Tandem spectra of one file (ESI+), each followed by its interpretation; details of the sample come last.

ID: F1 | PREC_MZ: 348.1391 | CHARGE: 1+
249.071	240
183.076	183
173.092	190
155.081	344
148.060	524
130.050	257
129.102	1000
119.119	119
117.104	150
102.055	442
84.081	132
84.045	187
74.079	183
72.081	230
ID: Tentative composition C13H22N3O8+. tR 11.3 min. CE 30.
Fragment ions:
  249.071 C8H13N2O7+ (loss of C5H9NO)
  183.076 C8H11N2O3+
  173.092 C7H13N2O3+
  155.081 C7H11N2O2+
  148.060 C5H10NO4+
  130.050 C5H8NO3+
  129.102 C6H13N2O+
  102.055 C4H8NO2+
  84.081 C5H10N+
  84.045 C4H6NO+
  72.081 C4H10N+
Candidates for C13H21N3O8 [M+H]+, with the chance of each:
  Ala-Glu-Glu, CC(N)C(=O)NC(CCC(=O)O)C(=O)NC(CCC(=O)O)C(=O)O, p=14%
  Glu-Ala-Glu, CC(NC(=O)C(N)CCC(=O)O)C(=O)NC(CCC(=O)O)C(=O)O, p=10%
  Glu-Glu-Ala, CC(NC(=O)C(CCC(=O)O)NC(=O)C(N)CCC(=O)O)C(=O)O, p=6%
  something else, p=70%

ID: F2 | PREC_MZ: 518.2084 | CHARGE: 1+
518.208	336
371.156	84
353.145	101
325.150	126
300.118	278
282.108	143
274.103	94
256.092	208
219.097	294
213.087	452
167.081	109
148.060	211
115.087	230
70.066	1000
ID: Fragments with one fitting formula: 115.087 C5H11N2O+, 70.066 C4H8N+. Possible markers: 70.066 (proline immonium). Formula candidates: C20H32N5O11+ (score 0.46, explains 100%). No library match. tR 11.2 min. CE 30.

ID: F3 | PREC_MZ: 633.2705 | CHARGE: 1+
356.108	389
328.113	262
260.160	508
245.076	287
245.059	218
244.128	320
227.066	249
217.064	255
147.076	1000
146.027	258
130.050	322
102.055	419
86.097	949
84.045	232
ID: Fragments with one fitting formula: 147.076 C5H11N2O3+, 130.050 C5H8NO3+, 102.055 C4H8NO2+, 86.097 C5H12N+, 84.045 C4H6NO+. Possible markers: 86.097 (leucine or isoleucine immonium), 84.045 (glutamate or glutamine fragment). Formula candidates: C32H40F3N4O4S+ (score 0.18, explains 100%). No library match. tR 11.2 min. CE 30.

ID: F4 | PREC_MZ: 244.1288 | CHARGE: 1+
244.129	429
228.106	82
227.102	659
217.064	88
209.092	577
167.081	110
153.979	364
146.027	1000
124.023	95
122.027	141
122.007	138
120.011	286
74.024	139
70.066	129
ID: The ion is C10H18N3O4+. Another ion of the same compound would help confirm this. tR 11.2 min. CE 30.

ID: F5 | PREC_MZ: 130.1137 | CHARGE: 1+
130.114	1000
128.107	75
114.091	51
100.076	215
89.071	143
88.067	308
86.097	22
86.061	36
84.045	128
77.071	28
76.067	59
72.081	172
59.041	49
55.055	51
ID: The ion is C7H14NO+. What was isolated is the M+2 isotope of that ion. tR 11.2 min. CE 30.

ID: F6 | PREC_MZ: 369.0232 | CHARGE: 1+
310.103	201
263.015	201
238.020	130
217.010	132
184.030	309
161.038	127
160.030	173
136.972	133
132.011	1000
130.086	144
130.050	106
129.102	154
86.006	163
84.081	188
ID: Fragments with one fitting formula: 130.086 C6H12NO2+, 130.050 C5H8NO3+, 129.102 C6H13N2O+, 84.081 C5H10N+. Possible markers: 84.081 (lysine or pipecolate immonium). Formula candidates: C10H13N2O11S+ (score 0.24, explains 84%). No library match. tR 11.3 min. CE 30.

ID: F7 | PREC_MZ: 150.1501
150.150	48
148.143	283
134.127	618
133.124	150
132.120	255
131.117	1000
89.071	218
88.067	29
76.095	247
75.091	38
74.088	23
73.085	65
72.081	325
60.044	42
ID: Mass differences fit NH3 to 133.124. Formula: undetermined. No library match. tR 11.2 min. CE 30.

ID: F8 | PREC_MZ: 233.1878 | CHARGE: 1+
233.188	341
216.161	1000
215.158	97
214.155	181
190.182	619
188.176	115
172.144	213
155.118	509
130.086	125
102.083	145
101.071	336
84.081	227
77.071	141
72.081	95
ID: Mass differences fit NH3 to 216.161, HNCO to 190.182. Fragments with one fitting formula: 130.086 C6H12NO2+, 101.071 C4H9N2O+, 84.081 C5H10N+, 77.071 C2H9N2O+, 72.081 C4H10N+. Possible markers: 84.081 (lysine or pipecolate immonium). Formula: undetermined. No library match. tR 11.2 min. CE 30.

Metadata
Organism: Mus musculus gut microbiota
Acquired on: Thermo Q Exactive Orbitrap
Material: culture medium of fecal microbiota
Time: 24 h
Treatment: 13C-inulin
Method: HILIC positive mode
Dose: 4 g/L
Sample: matrix: Media
Title: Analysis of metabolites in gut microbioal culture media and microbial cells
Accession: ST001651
